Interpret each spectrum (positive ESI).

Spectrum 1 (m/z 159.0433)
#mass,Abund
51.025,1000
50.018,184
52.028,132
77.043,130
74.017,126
Best ion formula, uncertain: C10H7O2+. A better scan would help confirm this. Some main peaks are unassigned, so the spectrum may be mixed. Elutes at 83 s.

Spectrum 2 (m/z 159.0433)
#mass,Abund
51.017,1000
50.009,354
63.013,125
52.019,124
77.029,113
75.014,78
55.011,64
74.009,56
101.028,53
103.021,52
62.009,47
Ion formula C10H7O2+; adduct and structure open. A better scan would help confirm this. Some main peaks are unassigned, so the spectrum may be mixed. Elutes at 84 s.

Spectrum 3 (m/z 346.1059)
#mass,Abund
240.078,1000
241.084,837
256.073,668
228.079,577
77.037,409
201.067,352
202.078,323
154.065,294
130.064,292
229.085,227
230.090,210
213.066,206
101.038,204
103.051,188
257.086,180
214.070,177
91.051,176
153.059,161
Reads as metal adduct ion. (p = 0.54). Elutes at 84 s.

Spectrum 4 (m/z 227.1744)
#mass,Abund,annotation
77.037,1000,C6H5+
56.049,715,C3H6N+
70.065,402,C4H8N+
57.054,401,
55.053,378,C4H7+
140.051,375,
167.052,358,
115.052,322,C9H7+
54.031,313,
65.036,265,
58.025,231,
182.073,196,
129.063,145,
166.069,142,
80.048,109,C5H6N+
68.014,89,C3H2NO+
102.046,84,
90.945,70,
C12H23N2O2+; most likely C12H22N2O2 as [M+H]+. No structure assigned. A better scan would help confirm this. (p = 0.71). Elutes at 85 s.
Possible structures for C12H22N2O2 [M+H]+ (probability): 1-N,2-N-bis(prop-2-enoxy)cyclohexane-1,2-diamine, C=CCONC1CCCCC1NOCC=C (27%) | 1-(2-aminoethylamino)-2-cyclooct-2-yn-1-yloxyethanol, NCCNC(O)COC1C#CCCCCC1 (3%) | none of these (70%)

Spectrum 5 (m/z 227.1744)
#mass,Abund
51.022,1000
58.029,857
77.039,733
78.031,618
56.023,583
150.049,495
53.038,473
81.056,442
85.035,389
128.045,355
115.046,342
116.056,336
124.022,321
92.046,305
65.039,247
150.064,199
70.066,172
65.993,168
Best ion formula, uncertain: C12H23N2O2+. A better scan would help confirm this. Some main peaks are unassigned, so the spectrum may be mixed. Elutes at 86 s.

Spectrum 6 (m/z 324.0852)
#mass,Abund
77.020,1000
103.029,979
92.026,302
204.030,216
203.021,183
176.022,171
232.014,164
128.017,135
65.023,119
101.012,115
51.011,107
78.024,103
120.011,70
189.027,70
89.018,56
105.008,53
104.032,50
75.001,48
Best ion formula, uncertain: C18H14NO5+. Another ion of the same compound would help confirm this. Some main peaks are unassigned, so the spectrum may be mixed. Elutes at 88 s.

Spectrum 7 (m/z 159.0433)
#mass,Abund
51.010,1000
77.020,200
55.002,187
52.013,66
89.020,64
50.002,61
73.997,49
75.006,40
Ion formula C10H7O2+; adduct and structure open. A better scan would help confirm this. Some main peaks are unassigned, so the spectrum may be mixed. Elutes at 88 s.

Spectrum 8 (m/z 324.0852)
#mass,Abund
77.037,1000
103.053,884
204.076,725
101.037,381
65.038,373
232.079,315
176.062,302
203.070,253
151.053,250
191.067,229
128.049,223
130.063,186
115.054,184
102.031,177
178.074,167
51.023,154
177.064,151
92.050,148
Small ions: 128.049 C9H6N+, 51.023 C4H3+. Elutes at 89 s.

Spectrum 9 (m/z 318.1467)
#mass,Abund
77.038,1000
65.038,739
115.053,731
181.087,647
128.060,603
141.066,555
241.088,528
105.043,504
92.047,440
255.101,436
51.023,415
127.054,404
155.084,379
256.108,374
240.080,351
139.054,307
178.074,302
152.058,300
Small ions: 51.023 C4H3+. Elutes at 89 s.

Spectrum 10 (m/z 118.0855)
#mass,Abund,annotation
58.064,1000,C3H8N+ (C2H4O2 lost)
50.014,830,
51.022,487,C4H3+ (CH9NO2 lost)
62.014,196,
56.050,175,C3H6N+ (C2H6O2 lost)
63.023,159,
61.005,94,
64.028,84,
59.068,82,
62.992,54,
Best ion formula, uncertain: C5H12NO2+. (p = 0.67). Elutes at 91 s.

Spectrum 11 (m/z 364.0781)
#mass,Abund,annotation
78.044,1000,
103.054,459,C8H7+
89.040,446,C7H5+
134.021,352,C5H5NNaO2+
116.035,345,C4H6NO3+
67.021,321,
77.043,304,
146.097,301,C10H12N+
206.082,252,C11H12NO3+
192.072,252,
65.037,236,
167.074,222,
121.033,218,
109.094,214,
159.054,157,
51.027,117,
119.071,95,
131.070,80,
Best ion formula, uncertain: C18H15NNaO6+. Another ion of the same compound would help confirm this. (p = 0.80). Elutes at 95 s.

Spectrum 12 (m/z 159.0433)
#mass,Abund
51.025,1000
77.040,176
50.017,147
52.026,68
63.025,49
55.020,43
Best ion formula, uncertain: C10H7O2+. A better scan would help confirm this. Some main peaks are unassigned, so the spectrum may be mixed. Elutes at 95 s.

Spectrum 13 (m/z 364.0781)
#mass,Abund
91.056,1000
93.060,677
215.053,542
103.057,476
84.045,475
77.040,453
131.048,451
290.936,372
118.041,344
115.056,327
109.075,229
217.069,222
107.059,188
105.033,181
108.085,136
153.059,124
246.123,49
Best ion formula, uncertain: C18H15NNaO6+. Another ion of the same compound would help confirm this. Elutes at 95 s.

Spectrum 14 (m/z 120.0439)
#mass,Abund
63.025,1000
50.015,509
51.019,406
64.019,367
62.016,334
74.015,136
Ion formula C7H6NO+; adduct and structure open. A better scan would help confirm this. Some main peaks are unassigned, so the spectrum may be mixed. Elutes at 95 s.

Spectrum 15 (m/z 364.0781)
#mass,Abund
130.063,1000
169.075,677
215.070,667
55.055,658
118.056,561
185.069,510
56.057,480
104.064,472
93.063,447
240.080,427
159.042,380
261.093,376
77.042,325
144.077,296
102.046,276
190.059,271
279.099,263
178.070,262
Best ion formula, uncertain: C18H15NNaO6+. Another ion of the same compound would help confirm this. Elutes at 96 s.

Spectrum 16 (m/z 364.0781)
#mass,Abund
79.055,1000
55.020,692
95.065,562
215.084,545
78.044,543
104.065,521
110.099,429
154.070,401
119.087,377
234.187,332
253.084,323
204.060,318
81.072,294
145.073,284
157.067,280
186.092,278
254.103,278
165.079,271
Best ion formula, uncertain: C18H15NNaO6+. Another ion of the same compound would help confirm this. Elutes at 97 s.

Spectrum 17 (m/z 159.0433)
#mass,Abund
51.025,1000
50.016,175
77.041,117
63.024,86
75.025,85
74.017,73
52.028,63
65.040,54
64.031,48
Best ion formula, uncertain: C10H7O2+. Another ion of the same compound would help confirm this. Some main peaks are unassigned, so the spectrum may be mixed. Elutes at 97 s.

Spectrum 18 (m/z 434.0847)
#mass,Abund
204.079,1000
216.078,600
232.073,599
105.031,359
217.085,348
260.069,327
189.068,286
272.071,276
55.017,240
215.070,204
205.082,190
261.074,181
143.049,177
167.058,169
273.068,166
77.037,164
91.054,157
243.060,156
Candidate ion formulas, none certain: C15H20N3O10S+ (100% of fragment height). Small ions: 55.017 C3H3O+. Elutes at 97 s.

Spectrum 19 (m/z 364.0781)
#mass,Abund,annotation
91.053,1000,C7H7+
55.053,851,C4H7+
155.084,645,
77.037,630,
65.038,583,C5H5+
93.069,490,C7H9+
105.070,487,C8H9+
81.067,485,
131.082,442,
67.055,410,C5H7+
95.083,389,
127.051,347,
78.046,339,
103.054,308,C8H7+
131.045,292,
129.070,285,C10H9+
119.082,277,
132.038,238,
Best ion formula, uncertain: C18H15NNaO6+. Another ion of the same compound would help confirm this. (p = 0.61). Elutes at 97 s.

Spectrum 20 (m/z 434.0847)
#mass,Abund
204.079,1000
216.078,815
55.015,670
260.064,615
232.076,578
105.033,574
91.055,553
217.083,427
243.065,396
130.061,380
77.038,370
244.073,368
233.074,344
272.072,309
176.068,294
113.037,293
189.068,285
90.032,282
Candidate ion formulas, none certain: C15H20N3O10S+ (100% of fragment height). Elutes at 98 s.

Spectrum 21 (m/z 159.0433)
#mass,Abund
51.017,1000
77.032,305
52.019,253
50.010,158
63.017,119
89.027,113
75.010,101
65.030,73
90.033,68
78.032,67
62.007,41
Ion formula C10H7O2+; adduct and structure open. A better scan would help confirm this. Some main peaks are unassigned, so the spectrum may be mixed. Elutes at 100 s.

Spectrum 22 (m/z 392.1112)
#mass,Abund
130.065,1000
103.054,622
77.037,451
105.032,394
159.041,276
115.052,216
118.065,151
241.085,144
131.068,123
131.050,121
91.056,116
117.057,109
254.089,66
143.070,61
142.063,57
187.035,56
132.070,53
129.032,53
Candidate ion formulas, none certain: C14H22N3O8S+ (97% of fragment height). Elutes at 103 s.

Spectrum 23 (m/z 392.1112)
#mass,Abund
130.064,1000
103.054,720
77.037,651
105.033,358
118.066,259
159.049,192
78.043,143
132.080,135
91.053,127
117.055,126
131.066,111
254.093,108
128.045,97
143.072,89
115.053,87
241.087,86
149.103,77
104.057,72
Small ions: 118.066 C8H8N+, 103.054 C8H7+. Elutes at 103 s.

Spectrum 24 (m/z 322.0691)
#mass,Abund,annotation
77.039,1000,C6H5+
89.038,445,C7H5+
165.069,425,C13H9+
116.050,418,C8H6N+
101.037,223,
65.037,215,C5H5+
75.023,179,
51.023,172,C4H3+
102.034,145,C7H4N+
121.026,131,
175.048,131,
128.048,108,C9H6N+
194.045,102,
195.046,101,
105.029,99,
140.042,98,
90.042,95,
151.045,94,
Best ion formula, uncertain: C18H12NO5+. (p = 0.56). Elutes at 104 s.

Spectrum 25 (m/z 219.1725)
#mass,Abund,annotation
91.054,1000,C7H7+
77.039,998,C6H5+
115.051,570,
51.023,289,C4H3+
65.039,275,C5H5+
128.064,236,
89.035,187,
117.065,141,
119.087,137,C9H11+
79.055,129,C6H7+
78.037,111,
105.072,105,
99.010,98,
164.049,95,
201.064,91,
67.052,81,
63.024,75,C5H3+
53.003,65,C3HO+
Ion formula C15H23O+; adduct and structure open. A better scan would help confirm this. (p = 0.96). Elutes at 105 s.

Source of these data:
Source: Antarctic bacteria
MS platform: Agilent QTOF
Medium: YES
Study: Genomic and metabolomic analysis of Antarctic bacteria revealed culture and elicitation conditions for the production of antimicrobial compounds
Tags: Metabolome, Antarctic, Bacteria
